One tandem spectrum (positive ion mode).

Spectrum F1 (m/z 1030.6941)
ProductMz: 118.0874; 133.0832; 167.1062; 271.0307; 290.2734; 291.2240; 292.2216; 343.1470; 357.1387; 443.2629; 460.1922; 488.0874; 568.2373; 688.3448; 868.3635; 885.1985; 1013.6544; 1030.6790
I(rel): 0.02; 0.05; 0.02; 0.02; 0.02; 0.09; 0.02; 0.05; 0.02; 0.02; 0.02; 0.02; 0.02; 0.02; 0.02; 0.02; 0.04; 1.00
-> Neutral losses: NH3 to 1013.6544. By mass alone: 118.0874 C5H12NO2+. RT = 24.7 min

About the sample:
Organism: Streptomyces
Mass spectrometer: micrOTOF-Q II
Study design: Marine bacteria isolated from Brazilian waters were grown in A1 liquid medium and extracted with ethyl acetate. The design compares different isolates against a medium-only control.
Preparation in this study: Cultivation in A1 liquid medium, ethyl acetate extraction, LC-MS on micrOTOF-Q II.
Material: bacterial culture extract
Strain: BRB-033
Extract: ethyl acetate
Medium: A1 liquid medium
Method: micrOTOF-Q II
Title: Marine Bacteria from Sao / Brazil
Repository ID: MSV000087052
